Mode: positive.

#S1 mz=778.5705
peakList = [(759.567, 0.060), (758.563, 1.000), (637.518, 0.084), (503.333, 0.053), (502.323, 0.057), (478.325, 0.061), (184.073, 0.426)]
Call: Ion formula probably C40H81N3O9P+. Another ion of the same compound would help confirm this. RT 387 s.

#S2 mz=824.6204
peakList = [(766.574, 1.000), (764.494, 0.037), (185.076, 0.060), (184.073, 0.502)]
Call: Ion formula probably C47H87NO8P+. RT 408 s.
Assigned peaks: 184.073 C5H15NO4P+; 766.574 C44H81NO7P+

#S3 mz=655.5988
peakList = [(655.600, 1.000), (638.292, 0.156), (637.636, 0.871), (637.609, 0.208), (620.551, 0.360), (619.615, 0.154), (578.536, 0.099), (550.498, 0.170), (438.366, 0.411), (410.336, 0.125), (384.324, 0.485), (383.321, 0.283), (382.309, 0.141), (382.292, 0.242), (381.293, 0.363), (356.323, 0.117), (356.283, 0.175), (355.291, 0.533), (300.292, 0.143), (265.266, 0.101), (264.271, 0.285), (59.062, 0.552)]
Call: The ion is C39H79N2O5+. Another ion of the same compound would help confirm this. RT 506 s.

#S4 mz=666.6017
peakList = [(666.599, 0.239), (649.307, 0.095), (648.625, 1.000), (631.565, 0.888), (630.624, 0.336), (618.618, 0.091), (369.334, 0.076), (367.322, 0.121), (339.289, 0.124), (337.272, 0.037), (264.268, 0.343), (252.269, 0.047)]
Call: The ion is C41H80NO5+. (p = 0.99). RT 517 s.
Assigned peaks: 252.269 C17H34N+; 264.268 C18H34N+; 339.289 C21H39O3+; 367.322 C23H43O3+; 369.334 C23H45O3+; 631.565 C41H75O4+; 666.599 C41H80NO5+ precursor

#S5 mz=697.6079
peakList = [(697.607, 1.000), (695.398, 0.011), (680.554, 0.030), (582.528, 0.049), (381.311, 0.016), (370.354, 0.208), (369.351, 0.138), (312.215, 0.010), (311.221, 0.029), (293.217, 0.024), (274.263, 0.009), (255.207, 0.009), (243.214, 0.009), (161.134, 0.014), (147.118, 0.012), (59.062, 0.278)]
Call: The ion is C41H81N2O6+. Another ion of the same compound would help confirm this. (p = 0.95). RT 519 s.
Assigned peaks: 311.221 C18H31O4+; 369.351 C27H45+; 381.311 C22H41N2O3+; 697.607 C41H81N2O6+ precursor

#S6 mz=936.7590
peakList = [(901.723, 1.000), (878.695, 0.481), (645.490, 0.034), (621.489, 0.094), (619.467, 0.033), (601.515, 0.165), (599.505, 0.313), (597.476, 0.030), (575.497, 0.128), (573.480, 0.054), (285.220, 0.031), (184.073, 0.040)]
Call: Ion formula probably C59H102NO7+. RT 535 s.
Assigned peaks: 599.505 C39H67O4+; 601.515 C39H69O4+; 621.489 C41H65O4+; 878.695 C56H94O7+•; 901.723 C59H97O6+

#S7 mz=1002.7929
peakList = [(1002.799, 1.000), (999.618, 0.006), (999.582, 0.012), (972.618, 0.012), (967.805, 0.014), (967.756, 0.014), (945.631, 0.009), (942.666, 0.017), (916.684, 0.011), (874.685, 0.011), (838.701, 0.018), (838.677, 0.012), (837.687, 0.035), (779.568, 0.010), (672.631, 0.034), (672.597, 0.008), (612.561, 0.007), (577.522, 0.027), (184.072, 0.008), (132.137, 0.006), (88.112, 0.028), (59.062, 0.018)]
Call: Precursor loses H2O + NH3 to 967.756. Fragments with one fitting formula: 132.137 C7H18NO+, 88.112 C5H14N+. No formula scored well. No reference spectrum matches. RT 538 s.

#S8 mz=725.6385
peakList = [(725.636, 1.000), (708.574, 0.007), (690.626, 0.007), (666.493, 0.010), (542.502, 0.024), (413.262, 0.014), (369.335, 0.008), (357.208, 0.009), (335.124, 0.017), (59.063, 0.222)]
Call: The ion is C43H85N2O6+. Another ion of the same compound would help confirm this. RT 544 s.

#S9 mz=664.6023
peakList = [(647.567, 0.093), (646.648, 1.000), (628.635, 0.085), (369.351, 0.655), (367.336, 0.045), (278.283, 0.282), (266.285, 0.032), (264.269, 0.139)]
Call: The ion is C45H78NO2+. (p = 0.99). RT 552 s.
Assigned peaks: 264.269 C18H34N+; 278.283 C19H36N+; 367.336 C27H43+; 369.351 C27H45+

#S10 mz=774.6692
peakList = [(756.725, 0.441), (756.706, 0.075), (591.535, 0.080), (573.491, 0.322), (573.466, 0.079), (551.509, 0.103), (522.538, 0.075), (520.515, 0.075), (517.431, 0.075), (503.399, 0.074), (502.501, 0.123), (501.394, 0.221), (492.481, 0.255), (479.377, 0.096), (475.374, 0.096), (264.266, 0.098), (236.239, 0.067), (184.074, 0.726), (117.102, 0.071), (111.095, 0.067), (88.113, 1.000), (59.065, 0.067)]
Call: Fragments with one fitting formula: 117.102 C5H13N2O+, 88.113 C5H14N+. No formula scored well. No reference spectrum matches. RT 565 s.

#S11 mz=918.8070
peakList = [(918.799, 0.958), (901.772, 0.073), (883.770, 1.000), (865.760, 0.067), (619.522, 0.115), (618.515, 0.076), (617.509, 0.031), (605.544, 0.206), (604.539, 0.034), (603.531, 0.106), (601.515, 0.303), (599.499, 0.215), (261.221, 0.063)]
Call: Precursor loses H2O + NH3 to 883.770. No formula scored well. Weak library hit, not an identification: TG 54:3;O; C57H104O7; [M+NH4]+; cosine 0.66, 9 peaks. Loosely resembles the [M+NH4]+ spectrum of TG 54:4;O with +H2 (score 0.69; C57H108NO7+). RT 574 s.

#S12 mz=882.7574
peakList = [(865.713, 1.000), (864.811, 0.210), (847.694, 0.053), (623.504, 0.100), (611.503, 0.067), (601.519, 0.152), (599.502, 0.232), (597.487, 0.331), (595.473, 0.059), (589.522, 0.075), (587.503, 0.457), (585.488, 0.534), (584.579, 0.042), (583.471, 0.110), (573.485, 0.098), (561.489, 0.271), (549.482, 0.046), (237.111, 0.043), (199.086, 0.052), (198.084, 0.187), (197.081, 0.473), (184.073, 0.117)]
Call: The ion is C56H100NO6+. (p = 0.99). RT 598 s.
Assigned peaks: 184.073 C9H12O4+•; 197.081 C10H13O4+; 237.111 C13H17O4+; 561.489 C36H65O4+; 573.485 C37H65O4+; 583.471 C38H63O4+; 584.579 C40H74NO+; 585.488 C38H65O4+; 587.503 C38H67O4+; 595.473 C39H63O4+; 597.487 C39H65O4+; 599.502 C39H67O4+; 601.519 C39H69O4+; 611.503 C40H67O4+; 623.504 C41H67O4+

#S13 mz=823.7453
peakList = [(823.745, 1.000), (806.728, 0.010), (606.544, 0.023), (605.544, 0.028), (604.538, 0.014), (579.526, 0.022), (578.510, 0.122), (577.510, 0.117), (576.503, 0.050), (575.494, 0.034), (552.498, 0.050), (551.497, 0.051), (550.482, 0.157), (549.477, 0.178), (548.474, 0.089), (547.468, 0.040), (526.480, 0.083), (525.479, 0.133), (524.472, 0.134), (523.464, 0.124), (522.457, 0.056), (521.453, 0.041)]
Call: Ion formula probably C50H99N2O6+. (p = 0.58). RT 608 s.
Assigned peaks: 526.480 C32H64NO4+; 547.468 C30H63N2O6+; 549.477 C34H63NO4+•; 550.482 C34H64NO4+; 552.498 C34H66NO4+; 577.510 C36H67NO4+•; 605.544 C34H73N2O6+; 606.544 C38H72NO4+; 823.745 C50H99N2O6+ precursor

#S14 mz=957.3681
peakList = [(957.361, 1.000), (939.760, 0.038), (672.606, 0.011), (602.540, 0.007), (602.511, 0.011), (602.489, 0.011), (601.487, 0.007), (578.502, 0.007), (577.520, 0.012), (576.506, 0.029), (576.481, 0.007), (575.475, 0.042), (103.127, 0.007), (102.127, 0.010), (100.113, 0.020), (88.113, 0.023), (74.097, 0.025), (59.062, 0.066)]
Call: Fragments with one fitting formula: 102.127 C6H16N+, 74.097 C4H12N+. No formula scored well. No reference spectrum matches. RT 627 s.

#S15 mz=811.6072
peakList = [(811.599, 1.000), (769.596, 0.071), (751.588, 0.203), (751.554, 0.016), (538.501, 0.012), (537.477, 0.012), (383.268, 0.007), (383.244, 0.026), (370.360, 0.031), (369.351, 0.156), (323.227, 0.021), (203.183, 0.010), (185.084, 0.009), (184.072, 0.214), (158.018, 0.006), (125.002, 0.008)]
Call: Precursor loses C2H2O to 769.596, C2H4O2 to 751.588. No formula scored well. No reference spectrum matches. RT 677 s.

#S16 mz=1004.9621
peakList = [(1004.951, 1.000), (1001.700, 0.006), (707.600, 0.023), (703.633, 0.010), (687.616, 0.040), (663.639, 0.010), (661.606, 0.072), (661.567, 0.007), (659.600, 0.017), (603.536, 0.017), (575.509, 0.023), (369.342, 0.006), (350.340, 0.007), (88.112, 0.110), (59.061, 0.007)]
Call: Fragments with one fitting formula: 88.112 C5H14N+, 59.061 C2H7N2+. No formula scored well. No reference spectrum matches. RT 678 s.

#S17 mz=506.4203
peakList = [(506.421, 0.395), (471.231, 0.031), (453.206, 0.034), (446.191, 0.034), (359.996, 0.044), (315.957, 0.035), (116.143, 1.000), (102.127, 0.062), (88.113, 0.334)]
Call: Candidate ion formulas, none certain: C31H56NO4+ (46% of fragment height). If C31H56NO4+: peaks explained: 116.143 C7H18N+, 102.127 C6H16N+, 88.113 C5H14N+. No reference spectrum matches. RT 865 s.

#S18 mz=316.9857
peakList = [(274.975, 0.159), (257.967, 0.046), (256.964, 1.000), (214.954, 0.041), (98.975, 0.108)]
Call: Likely inorganic or metal-containing ion. (p = 0.80). RT 1115 s.

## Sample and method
Study design: Lipidomics of retinal exudates in Coats disease, comparing subretinal fluid and cyst/blood-derived material with plasma from patients and a control. Pooled plasma, lipid standards and experiment pools serve as quality and reference samples.
Run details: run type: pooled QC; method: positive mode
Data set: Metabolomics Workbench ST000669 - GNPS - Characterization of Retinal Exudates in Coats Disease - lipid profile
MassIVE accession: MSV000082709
